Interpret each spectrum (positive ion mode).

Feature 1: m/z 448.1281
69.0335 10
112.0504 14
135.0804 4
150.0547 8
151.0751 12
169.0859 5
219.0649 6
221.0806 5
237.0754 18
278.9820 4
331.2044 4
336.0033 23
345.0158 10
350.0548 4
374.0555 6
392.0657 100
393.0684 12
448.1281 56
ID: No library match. No confident formula. Mass differences fit C4H8 to 392.0657. Low-mass fragments fit 169.0859 C9H13O3+, 151.0751 C9H11O2+, 112.0504 C4H6N3O+, 69.0335 C4H5O+. Retention 4.3 min.

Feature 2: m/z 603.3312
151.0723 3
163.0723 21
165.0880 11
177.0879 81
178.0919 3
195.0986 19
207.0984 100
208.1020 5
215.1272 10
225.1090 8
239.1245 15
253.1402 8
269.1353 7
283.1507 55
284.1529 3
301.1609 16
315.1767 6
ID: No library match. No confident formula. Retention 4.4 min.

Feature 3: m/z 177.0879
55.0293 2 C2H3N2+
56.0497 1 C3H6N+
57.0449 1 C2H5N2+
69.0446 19 C3H5N2+
80.0238 1 C3H2N3+ (loss of C4H7N3)
82.0398 2 C3H4N3+ (loss of C4H5N3)
84.0554 1 C3H6N3+ (loss of C4H3N3)
94.0397 1 C4H4N3+ (loss of C3H5N3)
96.0554 14 C4H6N3+ (loss of C3H3N3)
110.0346 1
121.0507 1 C5H5N4+ (loss of C2H4N2)
123.0662 4 C5H7N4+ (loss of C2H2N2)
131.0488 1
136.0615 2 C5H6N5+ (loss of C2H3N)
148.0614 3 C6H6N5+ (loss of CH3N)
149.0592 1
150.0771 2 C6H8N5+ (loss of HCN)
177.0879 100 precursor
ID: Ion C7H9N6+, likely [M+H]+ of C7H8N6; structure open. Retention 4.4 min.

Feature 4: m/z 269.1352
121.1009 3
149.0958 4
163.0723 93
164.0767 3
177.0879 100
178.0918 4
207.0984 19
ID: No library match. Ranked ion formulas (unconfirmed): C12H22NaO5+ (84% of fragment height). Retention 4.4 min.

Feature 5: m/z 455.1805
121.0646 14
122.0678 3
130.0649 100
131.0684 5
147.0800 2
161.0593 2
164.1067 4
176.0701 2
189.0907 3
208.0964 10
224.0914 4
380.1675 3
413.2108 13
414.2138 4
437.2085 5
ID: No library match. No confident formula. Low-mass fragments fit 130.0649 C9H8N+, 121.0646 C8H9O+. Retention 4.4 min.

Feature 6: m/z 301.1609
163.0722 96 C6H7N6+
164.0767 3
177.0879 100
178.0919 4
195.0987 2
207.0984 58 C8H11N6O+ (loss of C3H10O3)
208.1016 3
225.1089 4 C8H13N6O2+ (loss of C3H8O2)
239.1245 13 C9H15N6O2+ (loss of C2H6O2)
261.0730 3
269.1350 7 C10H17N6O3+ (loss of CH4O)
ID: Ion C11H21N6O4+, likely [M+H]+ of C11H20N6O4; structure open. Retention 4.4 min.
Candidates, with the chance of each: COCNc1nc(N(CO)COC)nc(N(CO)COC)n1 as [M+H-H2O]+ 0.18 | COCNc1nc(NC(C)=O)nc(N(COC)COC)n1 as [M+H]+ 0.07 | COCN(CO)c1nc(NCO)nc(N(COC)COC)n1 as [M+H-H2O]+ 0.06 | COCNc1nc(N(C)COC)nc(N(C=O)COC)n1 as [M+H]+ 0.04 | none of these 0.65

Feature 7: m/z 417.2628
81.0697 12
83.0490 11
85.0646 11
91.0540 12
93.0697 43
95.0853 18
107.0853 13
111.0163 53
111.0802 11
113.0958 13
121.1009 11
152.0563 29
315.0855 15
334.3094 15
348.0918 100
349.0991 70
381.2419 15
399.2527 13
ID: Composition C25H37O5+; not identified further. This scan alone may not settle the call. Retention 4.4 min.

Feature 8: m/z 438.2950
70.0650 26 C4H8N+
86.0962 100 C5H12N+
87.0995 3
100.1119 5 C6H14N+
121.0645 5 C8H9O+
130.0649 41 C9H8N+
131.0684 22
184.1329 45 C10H18NO2+
185.1361 3
212.1277 63 C11H18NO3+
213.1310 5
297.2165 4
325.2115 5 C17H29N2O4+
355.1641 4
438.2947 16 precursor
ID: Ion C23H40N3O5+, likely [M+H]+ of C23H39N3O5; structure open. Retention 4.4 min.

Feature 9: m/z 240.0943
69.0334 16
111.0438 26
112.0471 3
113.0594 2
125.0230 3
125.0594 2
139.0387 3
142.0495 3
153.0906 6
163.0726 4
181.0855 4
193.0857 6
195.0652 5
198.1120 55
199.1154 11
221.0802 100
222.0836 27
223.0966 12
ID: Ion C12H15O5+, likely [M+H]+ of C12H14O5; structure open. The selected precursor is its M+1 isotope peak. Retention 4.4 min.

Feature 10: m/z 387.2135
57.0337 1
74.0235 1
81.0697 1
95.0853 2
109.1010 1
120.0805 2
121.1009 1
163.0362 3 C7H8NaO3+
247.1663 45 C14H24NaO2+
248.1697 4
264.2316 9
282.2421 9
310.2370 3
328.2473 15
387.2130 100 precursor
ID: Ion C21H32NaO5+, likely [M+Na]+ of C21H32O5; structure open. This scan alone may not settle the call. Retention 4.4 min.
Candidates for C21H32O5 [M+Na]+, with the chance of each: Talarolutin B, CC1CC(=O)C2=C(O1)OC1(C)CCC3C(C)(C)C(O)CC(O)C3(C)C1C2 0.17 | Tricycloalternarene E, CC(CO)CCCC(C)C1=CCC2(C)OC3=C(CC12O)C(=O)C(O)CC3 0.04 | Tricycloalternarene 6b, CC(CCC(O)C(C)(C)O)C1=CCC2(C)OC3=C(CC12)C(=O)C(O)CC3 0.03 | Tricycloalternarene 6a, CC(CCC(O)C(C)(C)O)C1=CCC2(C)OC3=C(CC12)C(=O)CCC3O 0.03 | none of these 0.73

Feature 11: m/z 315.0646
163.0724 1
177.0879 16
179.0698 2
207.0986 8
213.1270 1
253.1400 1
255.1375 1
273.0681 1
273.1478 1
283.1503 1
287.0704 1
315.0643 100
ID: Tentative composition C20H11O4+. This ion alone may not settle the call. Retention 4.4 min.

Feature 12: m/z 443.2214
122.0599 2 C7H8NO+
177.0880 9
207.0985 7
253.1393 1
283.1494 1 C10H23N2O7+
294.1159 1 C10H17N5NaO4+
337.1582 1 C12H22N6NaO4+
349.1584 1
351.1737 2 C13H24N6NaO4+ (loss of C3H8O3)
381.1848 17 C14H26N6NaO5+ (loss of C2H6O2)
382.1880 1
383.2003 6 C14H28N6NaO5+ (loss of C2H4O2)
384.2065 1
413.2109 11 C15H30N6NaO6+ (loss of CH2O)
414.2132 1
443.2213 100 precursor
ID: Tentatively COCOCN(COC)c1nc(N(COC)COC)nc(N(COC)COC)n1 or a related isomer (C16H32N6O7, [M+Na]+). Retention 4.5 min.
Candidates for C16H32N6O7 [M+Na]+, with the chance of each: COCOCN(COC)c1nc(N(COC)COC)nc(N(COC)COC)n1 0.27 | COCN(COC)c1nc(N(COC)COC)nc(N(COC)COCCO)n1 (in silico) 0.12 | none of these 0.61

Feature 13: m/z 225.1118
79.0541 6 C6H7+
81.0698 7 C6H9+
95.0853 6 C7H11+
97.0646 7 C6H9O+
107.0853 10 C8H11+
109.0646 9 C7H9O+
113.0594 6 C6H9O2+
123.0438 8 C7H7O2+
125.0595 19 C7H9O2+
135.0802 6 C9H11O+ (loss of C3H6O3)
163.0723 30
180.1743 10
181.0858 6 C10H13O3+ (loss of C2H4O)
182.0934 8 C10H14O3+•
183.1016 11 C10H15O3+ (loss of C2H2O)
184.0961 16
207.1012 10 C12H15O3+ (loss of H2O)
225.1113 100 precursor
ID: Ion C12H17O4+, likely [M+H]+ of C12H16O4; structure open. Retention 4.5 min.

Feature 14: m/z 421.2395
177.0879 100 C7H9N6+
178.0921 5
207.0985 87 C8H11N6O+
208.1019 5
253.1401 6
283.1507 56
284.1540 4
301.1611 5 C11H21N6O4+
329.1926 5 C13H25N6O4+ (loss of C3H8O3)
359.2024 3
ID: [M+H]+ of C16H32N6O7, probably COCOCN(COC)c1nc(N(COC)COC)nc(N(COC)COC)n1. Retention 4.5 min.
Candidates for C16H32N6O7 [M+H]+, with the chance of each: COCOCN(COC)c1nc(N(COC)COC)nc(N(COC)COC)n1 0.76 | none of these 0.24

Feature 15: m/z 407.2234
107.0489 4
126.0548 4
163.0723 32 C6H7N6+
168.0654 2
177.0879 90 C7H9N6+
178.0921 4
207.0985 100 C8H11N6O+
208.1018 5
239.1246 14
253.1403 13
269.1351 19
283.1508 38
284.1533 3
301.1610 6 C11H21N6O4+
315.1771 4
329.2148 2
345.1870 2
ID: Ion C15H31N6O7+, likely [M+H]+ of C15H30N6O7; structure open. Retention 4.5 min.
Candidates for C15H30N6O7 [M+H]+, with the chance of each: COCOCN(COC)c1nc(N(CO)COC)nc(N(COC)COC)n1 0.49 | none of these 0.51

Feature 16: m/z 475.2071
69.0698 9 C5H9+
97.0283 46 C5H5O2+
107.0490 40 C7H7O+
124.0391 100 C6H6NO2+
125.0427 4
141.0656 35 C6H9N2O2+
153.0545 4
173.0957 9 C12H13O+
175.1114 22 C12H15O+
183.0761 7 C8H11N2O3+
220.0601 45 C11H10NO4+
267.0855 4
273.1075 6 C11H17N2O6+
390.1174 27 C19H20NO8+ (loss of C5H11N)
407.1440 7 C19H23N2O8+ (loss of C5H8)
408.1278 22
409.1311 4
458.1798 13 C24H28NO8+ (loss of NH3)
ID: Tentative composition C24H31N2O8+. Retention 4.6 min.

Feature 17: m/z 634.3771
70.0651 2 C4H8N+
100.1119 10 C6H14N+
164.1067 3 C10H14NO+
184.1329 3 C10H18NO2+
192.1016 3 C11H14NO2+
212.1277 6 C11H18NO3+
264.1678 3 C12H23N3NaO2+
310.1730 2 C13H25N3NaO4+
319.1982 6 C16H28N2NaO3+
365.2039 3 C17H30N2NaO5+
376.2199 2 C18H31N3NaO4+
378.2354 24 C18H33N3NaO4+
379.2391 2
430.3037 2 C23H41N3NaO3+
474.2931 4 C24H41N3NaO5+
520.3097 4 C24H43N5NaO6+
559.3445 8 C28H48N4NaO6+ (loss of C2H5NO2)
634.3767 100 precursor
ID: Ion C30H53N5NaO8+, likely [M+Na]+ of C30H53N5O8; structure open. Retention 4.6 min.

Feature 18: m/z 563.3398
86.0962 8 C5H12N+
184.1328 4 C10H18NO2+
212.1277 7 C11H18NO3+
234.1095 5 C11H17NNaO3+
251.1361 10 C11H20N2NaO3+
252.1199 20 C11H19NNaO4+
319.1981 5 C16H28N2NaO3+
351.1879 3
362.2040 11 C17H29N3NaO4+
365.2034 100
366.2068 8
416.2871 14 C22H39N3NaO3+
460.2770 87 C23H39N3NaO5+
461.2803 10
474.2932 3
478.2874 28 C23H41N3NaO6+ (loss of C4H7NO)
479.2900 4
563.3398 43 precursor
ID: Ion C27H48N4NaO7+, likely [M+Na]+ of C27H48N4O7; structure open. Retention 4.6 min.

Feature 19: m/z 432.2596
58.0653 100 C3H8N+
132.0805 11 C9H10N+
166.0722 16 C6H8N5O+
171.1488 29 C9H19N2O+
189.1021 15 C11H13N2O+
199.1439 38 C10H19N2O2+
217.0968 26 C12H13N2O2+
238.1544 26 C12H20N3O2+
256.1802 28 C16H22N3+
302.1491 37 C16H20N3O3+
312.1699 98 C18H22N3O2+
313.1733 11
330.1802 21 C18H24N3O3+
358.0372 15
358.2119 16 C20H28N3O3+ (loss of C2H6N2O)
415.0579 12
415.2330 99 C22H31N4O4+ (loss of NH3)
416.2361 19
ID: Tentatively Tentoxin, CC(C)CC1NC(=O)C(C)N(C)C(=O)CNC(=O)C(=Cc2ccccc2)N(C)C1=O or a related isomer (C22H30N4O4, [M+NH4]+). Retention 4.6 min.
Candidates for C22H30N4O4 [M+NH4]+, with the chance of each: Tentoxin, CC(C)CC1NC(=O)C(C)N(C)C(=O)CNC(=O)C(=Cc2ccccc2)N(C)C1=O 0.65 | none of these 0.35

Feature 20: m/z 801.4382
247.1663 22 C14H24NaO2+
387.2130 100 C21H32NaO5+
388.2166 14
437.2147 22
438.2179 3
ID: Tentative composition C42H66NaO13+. This ion alone may not settle the call. Retention 4.6 min.

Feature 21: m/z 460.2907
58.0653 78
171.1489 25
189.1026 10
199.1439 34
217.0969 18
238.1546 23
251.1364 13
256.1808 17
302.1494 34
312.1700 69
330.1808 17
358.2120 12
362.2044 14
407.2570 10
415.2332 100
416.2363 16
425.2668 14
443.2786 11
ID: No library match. Ranked ion formulas (unconfirmed): C24H38N5O4+ (78% of fragment height). Mass differences fit C2H7N to 415.2332. Low-mass fragments fit 171.1489 C9H19N2O+, 58.0653 C3H8N+. Retention 4.6 min.

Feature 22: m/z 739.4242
57.0337 8 C3H5O+
71.0491 44 C4H7O+
85.0282 100 C4H5O2+
85.0646 9 C5H9O+
109.1010 9 C8H13+
111.0439 7 C6H7O2+
113.0595 8 C6H9O2+
121.1009 7 C9H13+
129.0544 42 C6H9O3+
147.0649 17 C6H11O4+
147.1165 10 C11H15+
157.1009 19 C12H13+
159.1165 7 C12H15+
253.1946 63 C19H25+
254.1981 7
271.2052 20 C19H27O+
579.3148 7 C31H47O10+
721.4138 12 C39H61O12+ (loss of H2O)
ID: Tentatively CC1OC(OC2C(OC3CCC4(C)C(=CCC5C4CCC4(C)C5CC5OC6(CCC(CO)CO6)C(C)C54)C3)OC(CO)C(O)C2O)C(O)C(O)C1O or a related isomer (C39H62O13, [M+H]+). Retention 4.7 min.

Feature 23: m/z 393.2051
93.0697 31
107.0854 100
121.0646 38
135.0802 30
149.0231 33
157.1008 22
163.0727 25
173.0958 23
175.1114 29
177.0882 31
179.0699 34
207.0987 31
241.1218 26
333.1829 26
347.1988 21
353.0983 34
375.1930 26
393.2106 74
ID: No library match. No confident formula. Mass differences fit CH2O2 to 347.1988. Low-mass fragments fit 157.1008 C12H13+, 135.0802 C9H11O+, 121.0646 C8H9O+, 107.0854 C8H11+, 93.0697 C7H9+. Retention 4.7 min.

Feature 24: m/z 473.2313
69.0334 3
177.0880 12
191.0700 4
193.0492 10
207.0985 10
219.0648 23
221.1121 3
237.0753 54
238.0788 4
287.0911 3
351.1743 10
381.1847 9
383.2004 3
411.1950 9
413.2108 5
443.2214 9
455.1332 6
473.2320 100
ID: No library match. No confident formula. Mass differences fit CH2O to 443.2214. Low-mass fragments fit 69.0334 C4H5O+. Retention 4.7 min.

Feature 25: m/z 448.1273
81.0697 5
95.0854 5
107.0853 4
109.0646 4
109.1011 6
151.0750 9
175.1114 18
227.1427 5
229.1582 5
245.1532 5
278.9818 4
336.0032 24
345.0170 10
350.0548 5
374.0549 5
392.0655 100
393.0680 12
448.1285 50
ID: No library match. Ranked ion formulas (unconfirmed): C18H28NO8P2+ (88% of fragment height). If C18H28NO8P2+: assigned ions: 392.0655 C14H20NO8P2+, 374.0549 C14H18NO7P2+, 350.0548 C12H18NO7P2+, 336.0032 C10H12NO8P2+, 245.1532 C16H21O2+, 229.1582 C16H21O+, 227.1427 C16H19O+, 175.1114 C12H15O+, 151.0750 C9H11O2+, 109.1011 C8H13+, 95.0854 C7H11+, 81.0697 C6H9+. Mass differences fit C4H8 to 392.0655. Retention 4.7 min.

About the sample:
Source: Alternaria
Acquired on: Q Exactive
Sample: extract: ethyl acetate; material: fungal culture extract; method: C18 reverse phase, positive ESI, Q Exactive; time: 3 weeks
Study: Chemical and Genetic Fungal Diversity
Keywords: LCMS, ALTERNARIA
